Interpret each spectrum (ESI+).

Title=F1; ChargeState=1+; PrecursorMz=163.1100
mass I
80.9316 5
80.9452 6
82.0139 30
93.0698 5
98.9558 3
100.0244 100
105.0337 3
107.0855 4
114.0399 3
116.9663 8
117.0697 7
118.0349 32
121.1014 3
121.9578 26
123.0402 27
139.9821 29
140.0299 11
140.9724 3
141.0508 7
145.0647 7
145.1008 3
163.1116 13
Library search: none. Formula: undetermined. Fragments with one fitting formula: 117.0697 C9H9+, 93.0698 C7H9+. Retention 4.2 min.

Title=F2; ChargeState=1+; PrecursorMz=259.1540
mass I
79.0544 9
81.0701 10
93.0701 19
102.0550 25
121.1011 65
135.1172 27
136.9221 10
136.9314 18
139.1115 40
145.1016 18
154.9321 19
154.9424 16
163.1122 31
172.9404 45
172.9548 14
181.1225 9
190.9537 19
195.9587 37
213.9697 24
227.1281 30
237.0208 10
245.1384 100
Ion C13H23O5+, likely [M+H]+ of C13H22O5; structure open. A better scan would help confirm this. Confidence 0.71. Retention 4.2 min.
Annotated peaks: m/z 79.0544 C6H7+ | m/z 81.0701 C6H9+ | m/z 93.0701 C7H9+ | m/z 121.1011 C9H13+ | m/z 135.1172 C10H15+ | m/z 139.1115 C9H15O+ | m/z 145.1016 C11H13+ | m/z 163.1122 C11H15O+ | m/z 181.1225 C11H17O2+ | m/z 227.1281 C12H19O4+ | m/z 245.1384 C12H21O5+

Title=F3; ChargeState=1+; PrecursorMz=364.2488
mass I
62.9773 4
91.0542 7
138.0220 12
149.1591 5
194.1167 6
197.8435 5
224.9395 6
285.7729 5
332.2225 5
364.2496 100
Tentative composition C21H34NO4+. A better scan would help confirm this. Retention 4.2 min.

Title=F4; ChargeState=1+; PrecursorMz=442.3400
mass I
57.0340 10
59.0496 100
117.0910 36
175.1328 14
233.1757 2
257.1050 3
Likely PPG (7), CC(O)COC(C)COC(C)COC(C)COC(C)COC(C)COC(C)CO (C21H44O8, [M+NH4]+). Confidence 0.85. Retention 4.2 min.
Ranked candidates for C21H44O8 [M+NH4]+: PPG (7), CC(O)COC(C)COC(C)COC(C)COC(C)COC(C)COC(C)CO 0.85 | CC(O)COCC(C)OCC(C)OCC(C)OCC(C)OCC(C)OCC(C)O 0.03 | not listed 0.12
Annotated peaks: m/z 57.0340 C3H5O+ | m/z 59.0496 C3H7O+ | m/z 117.0910 C6H13O2+ | m/z 175.1328 C9H19O3+

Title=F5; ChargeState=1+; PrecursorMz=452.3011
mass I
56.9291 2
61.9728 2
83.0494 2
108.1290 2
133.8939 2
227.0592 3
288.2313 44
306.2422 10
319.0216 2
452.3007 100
Tentative composition C25H42NO6+. A better scan would help confirm this. Confidence 0.82. Retention 4.2 min.
Annotated peaks: m/z 83.0494 C5H7O+ | m/z 288.2313 C19H30NO+ | m/z 306.2422 C19H32NO2+ | m/z 452.3007 precursor

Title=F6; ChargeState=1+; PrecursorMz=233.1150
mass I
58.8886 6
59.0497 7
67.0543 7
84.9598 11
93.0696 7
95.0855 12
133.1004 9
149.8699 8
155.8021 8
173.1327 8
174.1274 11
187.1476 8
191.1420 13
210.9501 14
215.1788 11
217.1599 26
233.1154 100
Tentative composition C12H18NaO3+. This ion alone may not settle the call. Retention 4.2 min.

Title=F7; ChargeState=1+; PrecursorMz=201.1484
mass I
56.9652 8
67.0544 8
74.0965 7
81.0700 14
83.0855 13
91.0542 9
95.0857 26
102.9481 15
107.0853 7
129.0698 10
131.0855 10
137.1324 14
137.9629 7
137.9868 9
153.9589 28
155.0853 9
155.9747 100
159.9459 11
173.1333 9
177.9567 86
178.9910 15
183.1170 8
Ion C11H21O3+, likely [M+H]+ of C11H20O3; structure open. Much of the strong signal is not assigned to this ion. Retention 4.3 min.

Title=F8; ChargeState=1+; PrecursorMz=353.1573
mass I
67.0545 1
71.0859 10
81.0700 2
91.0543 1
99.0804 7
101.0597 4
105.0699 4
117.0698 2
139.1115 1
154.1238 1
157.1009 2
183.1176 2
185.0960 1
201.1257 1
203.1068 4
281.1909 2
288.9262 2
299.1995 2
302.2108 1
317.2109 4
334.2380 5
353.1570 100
Ion C16H26NaO7+, likely [M+Na]+ of C16H26O7; structure open. This ion alone may not settle the call. Confidence 0.79. Retention 4.3 min.
Annotated peaks: m/z 67.0545 C5H7+ | m/z 71.0859 C5H11+ | m/z 81.0700 C6H9+ | m/z 91.0543 C7H7+ | m/z 99.0804 C6H11O+ | m/z 101.0597 C5H9O2+ | m/z 105.0699 C8H9+ | m/z 117.0698 C9H9+ | m/z 139.1115 C9H15O+ | m/z 157.1009 C12H13+ | m/z 183.1176 C14H15+ | m/z 185.0960 C13H13O+ | m/z 201.1257 C12H18NaO+ | m/z 203.1068 C13H15O2+ | m/z 353.1570 precursor

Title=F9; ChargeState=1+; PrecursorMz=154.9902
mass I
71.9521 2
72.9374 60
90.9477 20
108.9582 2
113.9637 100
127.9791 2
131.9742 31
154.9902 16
Likely inorganic or metal-containing ion. Confidence 0.80. Retention 4.3 min.

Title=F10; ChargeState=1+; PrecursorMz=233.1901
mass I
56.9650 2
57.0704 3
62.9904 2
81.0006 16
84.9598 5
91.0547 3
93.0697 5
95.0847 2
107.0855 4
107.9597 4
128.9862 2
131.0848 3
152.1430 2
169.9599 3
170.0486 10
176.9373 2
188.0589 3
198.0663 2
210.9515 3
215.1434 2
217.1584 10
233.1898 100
Tentative composition C16H25O+. A better scan would help confirm this. Retention 4.3 min.

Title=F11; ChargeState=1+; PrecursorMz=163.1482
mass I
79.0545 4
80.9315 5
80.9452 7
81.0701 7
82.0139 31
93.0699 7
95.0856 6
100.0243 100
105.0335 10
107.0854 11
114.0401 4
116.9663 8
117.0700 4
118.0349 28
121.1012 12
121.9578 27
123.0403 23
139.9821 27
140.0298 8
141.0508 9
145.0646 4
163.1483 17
Ion formula C12H19+; adduct and structure open. May be an in-source fragment. Much of the strong signal is not assigned to this ion. Retention 4.3 min.

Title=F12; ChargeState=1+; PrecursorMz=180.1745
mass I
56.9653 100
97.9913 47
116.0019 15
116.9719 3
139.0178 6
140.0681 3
Ion formula C12H22N+; adduct and structure open. May be an in-source fragment. Much of the strong signal is not assigned to this ion. Retention 4.3 min.

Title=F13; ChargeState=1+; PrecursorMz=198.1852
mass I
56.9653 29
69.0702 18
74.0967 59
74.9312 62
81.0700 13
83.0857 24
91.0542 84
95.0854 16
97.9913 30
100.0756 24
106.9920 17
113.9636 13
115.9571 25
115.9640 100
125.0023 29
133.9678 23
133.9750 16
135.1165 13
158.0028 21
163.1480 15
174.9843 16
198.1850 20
Tentative composition C12H24NO+. Much of the strong signal is not assigned to this ion. Retention 4.3 min.

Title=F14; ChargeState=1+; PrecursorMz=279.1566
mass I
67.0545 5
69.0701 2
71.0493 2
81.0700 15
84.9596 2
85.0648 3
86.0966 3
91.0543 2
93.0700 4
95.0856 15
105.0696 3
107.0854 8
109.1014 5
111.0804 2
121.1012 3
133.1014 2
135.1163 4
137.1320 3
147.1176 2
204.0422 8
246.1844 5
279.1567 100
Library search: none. Formula: undetermined. Fragments with one fitting formula: 137.1320 C10H17+, 135.1163 C10H15+, 121.1012 C9H13+, 111.0804 C7H11O+, 109.1014 C8H13+, 107.0854 C8H11+, 95.0856 C7H11+, 93.0700 C7H9+, 86.0966 C5H12N+, 85.0648 C5H9O+, 81.0700 C6H9+, 71.0493 C4H7O+, 69.0701 C5H9+, 67.0545 C5H7+. Retention 4.3 min.

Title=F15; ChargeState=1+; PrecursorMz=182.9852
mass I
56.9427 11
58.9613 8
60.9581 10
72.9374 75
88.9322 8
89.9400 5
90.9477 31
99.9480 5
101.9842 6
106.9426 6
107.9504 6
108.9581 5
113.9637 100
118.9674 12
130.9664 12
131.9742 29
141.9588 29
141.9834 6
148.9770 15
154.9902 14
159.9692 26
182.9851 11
Likely inorganic or metal-containing ion. Confidence 0.80. Retention 4.4 min.

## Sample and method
Organism or sample type: Mus musculus
Acquired on: Q Exactive
Strain: C57BL/6N
Method: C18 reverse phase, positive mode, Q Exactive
Treatment: sleep deprivation
Material: serum
Extract: methanol-water (4:1)
Dataset: ONR Primary - plasma
